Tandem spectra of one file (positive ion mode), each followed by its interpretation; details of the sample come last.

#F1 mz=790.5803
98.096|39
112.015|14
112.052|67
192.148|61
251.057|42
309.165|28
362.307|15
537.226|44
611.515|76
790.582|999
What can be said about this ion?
Probably HexCer 38:3;O3, C44H81NO9, as [M+Na]+. This scan alone may not settle the call. (p = 0.70). Observed at 10.5 min.

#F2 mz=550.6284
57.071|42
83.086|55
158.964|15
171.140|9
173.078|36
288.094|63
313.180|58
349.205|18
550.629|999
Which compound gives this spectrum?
Ion formula C38H80N+; adduct and structure open. Observed at 10.5 min.

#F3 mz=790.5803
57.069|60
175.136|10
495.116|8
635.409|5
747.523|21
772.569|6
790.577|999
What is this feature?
Probably HexCer 38:3;O3, C44H81NO9, as [M+Na]+. This scan alone may not settle the call. (p = 0.70). Observed at 10.5 min.

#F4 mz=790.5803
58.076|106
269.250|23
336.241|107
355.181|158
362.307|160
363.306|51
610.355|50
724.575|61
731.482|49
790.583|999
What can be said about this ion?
Probably HexCer 38:3;O3, C44H81NO9, as [M+Na]+. This scan alone may not settle the call. (p = 0.70). Observed at 10.5 min.

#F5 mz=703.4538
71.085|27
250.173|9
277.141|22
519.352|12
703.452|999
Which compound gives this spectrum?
Ion C42H64NaO7+, likely [M+Na]+ of C42H64O7; structure open. This scan alone may not settle the call. (p = 0.77). Observed at 10.6 min.
Ranked candidates for C42H64O7 [M+Na]+: CCCCCCCCCCCCCCCCCC(=O)OCC(O)C1OC(c2ccc(C)c(C)c2)OC2COC(c3ccc(C)c(C)c3)OC21 (0.35); none of these (0.65)

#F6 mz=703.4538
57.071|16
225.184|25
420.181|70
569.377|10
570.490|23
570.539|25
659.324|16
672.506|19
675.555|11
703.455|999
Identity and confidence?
Best ion formula, uncertain: C42H64NaO7+. This scan alone may not settle the call. Observed at 10.6 min.

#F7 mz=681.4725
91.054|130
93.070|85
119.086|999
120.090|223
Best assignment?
Best ion formula, uncertain: C42H65O7+. Another ion of the same compound would help confirm this. (p = 0.63). Observed at 10.6 min.

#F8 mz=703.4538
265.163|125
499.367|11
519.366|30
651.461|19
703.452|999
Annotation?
Ion C42H64NaO7+, likely [M+Na]+ of C42H64O7; structure open. This scan alone may not settle the call. (p = 0.76). Observed at 10.6 min.
Ranked candidates for C42H64O7 [M+Na]+: CCCCCCCCCCCCCCCCCC(=O)OCC(O)C1OC(c2ccc(C)c(C)c2)OC2COC(c3ccc(C)c(C)c3)OC21 (0.35); none of these (0.65)

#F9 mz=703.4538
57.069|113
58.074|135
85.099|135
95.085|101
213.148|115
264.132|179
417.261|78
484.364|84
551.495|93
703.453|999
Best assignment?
Ion C42H64NaO7+, likely [M+Na]+ of C42H64O7; structure open. This scan alone may not settle the call. (p = 0.76). Observed at 10.6 min.
Ranked candidates for C42H64O7 [M+Na]+: CCCCCCCCCCCCCCCCCC(=O)OCC(O)C1OC(c2ccc(C)c(C)c2)OC2COC(c3ccc(C)c(C)c3)OC21 (0.35); none of these (0.65)

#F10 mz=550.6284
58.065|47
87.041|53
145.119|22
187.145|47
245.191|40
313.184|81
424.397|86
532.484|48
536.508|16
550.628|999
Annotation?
Best ion formula, uncertain: C38H80N+. Observed at 10.6 min.

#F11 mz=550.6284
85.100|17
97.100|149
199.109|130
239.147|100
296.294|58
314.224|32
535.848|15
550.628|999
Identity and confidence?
Assigned ions: 97.100 C7H13+, 85.100 C6H13+. Best ion formula, uncertain: C38H80N+. Observed at 10.6 min.

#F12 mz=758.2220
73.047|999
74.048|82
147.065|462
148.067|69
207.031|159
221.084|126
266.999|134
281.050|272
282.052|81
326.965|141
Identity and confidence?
Reads as siloxane background ion. (p = 0.95). Observed at 10.7 min.

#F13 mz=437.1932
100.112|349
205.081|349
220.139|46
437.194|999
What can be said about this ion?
Best ion formula, uncertain: C24H30NaO6+. This scan alone may not settle the call. Observed at 10.7 min.

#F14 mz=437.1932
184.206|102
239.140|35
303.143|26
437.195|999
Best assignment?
Best ion formula, uncertain: C24H30NaO6+. This scan alone may not settle the call. Observed at 10.7 min.

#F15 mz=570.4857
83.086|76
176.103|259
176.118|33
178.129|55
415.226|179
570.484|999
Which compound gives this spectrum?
Best ion formula, uncertain: C35H65NNaO3+. Another ion of the same compound would help confirm this. Observed at 10.7 min.

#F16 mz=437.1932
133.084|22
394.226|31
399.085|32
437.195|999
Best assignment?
Best ion formula, uncertain: C24H30NaO6+. This scan alone may not settle the call. Observed at 10.7 min.

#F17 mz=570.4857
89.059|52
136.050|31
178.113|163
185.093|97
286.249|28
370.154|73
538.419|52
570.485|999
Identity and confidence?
Best ion formula, uncertain: C35H65NNaO3+. Another ion of the same compound would help confirm this. Observed at 10.8 min.

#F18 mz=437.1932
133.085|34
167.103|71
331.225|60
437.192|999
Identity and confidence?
Best ion formula, uncertain: C24H30NaO6+. This scan alone may not settle the call. Observed at 10.8 min.

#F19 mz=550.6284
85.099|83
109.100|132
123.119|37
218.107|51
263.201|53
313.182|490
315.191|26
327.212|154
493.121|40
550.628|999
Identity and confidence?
Best ion formula, uncertain: C38H80N+. Observed at 10.8 min.

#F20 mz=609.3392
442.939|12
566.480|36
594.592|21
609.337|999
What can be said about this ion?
Best ion formula, uncertain: C34H50NaO8+. This scan alone may not settle the call. Observed at 10.8 min.

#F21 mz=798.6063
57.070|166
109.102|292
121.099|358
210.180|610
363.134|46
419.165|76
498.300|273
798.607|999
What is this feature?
Low-mass fragments fit 109.102 C8H13+, 57.070 C4H9+. No confident formula. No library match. Observed at 10.8 min.

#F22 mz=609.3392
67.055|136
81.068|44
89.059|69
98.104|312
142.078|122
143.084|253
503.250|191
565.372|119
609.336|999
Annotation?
Best ion formula, uncertain: C34H50NaO8+. (p = 0.50). Observed at 10.9 min.
Ranked candidates for C34H50O8 [M+Na]+: C=CC(=C)CCC1(C)C(C)CC(OC(=O)CCCCCCCCC)C23C(=CC(=O)CC12)C(OC(C)=O)OC3OC(C)=O (0.22); C=C(C)C1CC(OC(=O)OC)C2(C)C3=CCC(C4COC(C=C(C)C)C4)C3(C)CCC2C1(C)C(CC(=O)O)OC(C)=O (0.08); none of these (0.70)

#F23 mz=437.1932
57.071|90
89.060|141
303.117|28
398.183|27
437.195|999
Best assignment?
Best ion formula, uncertain: C24H30NaO6+. (p = 0.53). Observed at 10.9 min.

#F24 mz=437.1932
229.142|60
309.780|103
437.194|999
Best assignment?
Best ion formula, uncertain: C24H30NaO6+. This scan alone may not settle the call. Observed at 10.9 min.

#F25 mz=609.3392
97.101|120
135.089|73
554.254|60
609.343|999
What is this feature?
Best ion formula, uncertain: C34H50NaO8+. This scan alone may not settle the call. Observed at 10.9 min.

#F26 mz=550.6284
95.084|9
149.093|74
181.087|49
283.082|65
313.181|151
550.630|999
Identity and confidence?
Best ion formula, uncertain: C38H80N+. Observed at 10.9 min.

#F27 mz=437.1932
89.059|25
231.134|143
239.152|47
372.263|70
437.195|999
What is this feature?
Best ion formula, uncertain: C24H30NaO6+. This scan alone may not settle the call. Observed at 10.9 min.

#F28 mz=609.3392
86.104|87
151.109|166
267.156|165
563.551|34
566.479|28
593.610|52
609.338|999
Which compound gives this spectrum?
Best ion formula, uncertain: C34H50NaO8+. This scan alone may not settle the call. (p = 0.69). Observed at 10.9 min.

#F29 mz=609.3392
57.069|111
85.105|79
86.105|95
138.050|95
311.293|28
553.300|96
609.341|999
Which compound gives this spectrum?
Best ion formula, uncertain: C34H50NaO8+. This scan alone may not settle the call. Observed at 10.9 min.

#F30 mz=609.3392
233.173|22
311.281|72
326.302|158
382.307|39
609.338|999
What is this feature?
Best ion formula, uncertain: C34H50NaO8+. This scan alone may not settle the call. Observed at 10.9 min.

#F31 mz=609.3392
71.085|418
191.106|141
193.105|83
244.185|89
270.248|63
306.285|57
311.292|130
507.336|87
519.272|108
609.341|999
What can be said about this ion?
Best ion formula, uncertain: C34H50NaO8+. This scan alone may not settle the call. (p = 0.69). Observed at 10.9 min.

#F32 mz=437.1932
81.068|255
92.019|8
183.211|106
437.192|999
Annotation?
Best ion formula, uncertain: C24H30NaO6+. (p = 0.89). Observed at 10.9 min.

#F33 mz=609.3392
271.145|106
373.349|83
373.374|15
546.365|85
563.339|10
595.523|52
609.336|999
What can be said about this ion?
Best ion formula, uncertain: C34H50NaO8+. This scan alone may not settle the call. Observed at 11.0 min.

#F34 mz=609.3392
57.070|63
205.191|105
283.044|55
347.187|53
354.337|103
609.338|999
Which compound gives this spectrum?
Best ion formula, uncertain: C34H50NaO8+. This scan alone may not settle the call. Observed at 11.0 min.

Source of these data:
Species: Tunicata
MS platform: 6545 Q-TOF LC/MS
Study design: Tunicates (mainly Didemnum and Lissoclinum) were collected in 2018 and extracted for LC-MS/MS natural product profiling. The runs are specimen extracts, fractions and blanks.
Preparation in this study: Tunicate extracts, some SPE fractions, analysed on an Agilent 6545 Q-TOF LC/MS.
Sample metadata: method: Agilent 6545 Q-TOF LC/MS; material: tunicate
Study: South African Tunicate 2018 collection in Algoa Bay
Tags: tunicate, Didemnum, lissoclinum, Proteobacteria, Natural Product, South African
